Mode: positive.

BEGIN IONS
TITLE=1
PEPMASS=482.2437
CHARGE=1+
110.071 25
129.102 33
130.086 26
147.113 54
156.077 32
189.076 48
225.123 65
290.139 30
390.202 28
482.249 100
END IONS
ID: Small ions: 156.077 C6H10N3O2+, 147.113 C6H15N2O2+, 130.086 C6H12NO2+, 110.071 C5H8N3+. Commonly read as 110.071 (histidine immonium), though other structures fit. Candidate ion formulas, none certain: C22H36N5O5S+ 0.21. Eluted at 139 s.

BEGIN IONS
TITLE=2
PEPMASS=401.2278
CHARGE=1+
116.071 35 C5H10NO2+
132.102 100 C6H14NO2+
168.102 80 C9H14NO2+
182.118 54 C10H16NO2+
197.129 27 C10H17N2O2+
242.138 28 C12H20NO4+
256.118 49 C12H18NO5+
284.113 45 C13H18NO6+
311.160 33 C15H23N2O5+ loss of C4H10O2
355.186 27 C17H27N2O6+ loss of C2H6O
END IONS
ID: Ion formula probably C19H33N2O7+. A better scan would help confirm this. Confidence 0.69. Eluted at 196 s.

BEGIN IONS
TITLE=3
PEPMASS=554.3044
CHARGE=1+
120.081 26
212.092 28 C10H14NO4+
258.134 11 C12H20NO5+
279.170 32 C15H23N2O3+
311.175 23
325.176 20 C16H25N2O5+
438.260 16 C22H36N3O6+
455.237 22 C20H36N2NaO8+ loss of C5H9NO
470.265 13
554.305 100 C25H45N3NaO9+ (precursor)
END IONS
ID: C25H45N3NaO9+; most likely C25H45N3O9 as [M+Na]+. No structure assigned. Another ion of the same compound would help confirm this. Confidence 0.87. Eluted at 238 s.

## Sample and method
Sample origin: Niastella sp. CF465
Acquired on: Q Exactive
Preparation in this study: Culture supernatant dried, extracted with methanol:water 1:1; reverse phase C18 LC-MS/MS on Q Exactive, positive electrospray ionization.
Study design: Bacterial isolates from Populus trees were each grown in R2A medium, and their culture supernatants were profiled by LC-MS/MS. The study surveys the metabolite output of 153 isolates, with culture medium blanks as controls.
Strain: Niastella sp. CF465
Medium: R2A
Extract: methanol-water (1:1)
Material: culture supernatant
Method: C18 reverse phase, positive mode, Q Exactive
Project: Populus trees 153 microbial isolates
Repository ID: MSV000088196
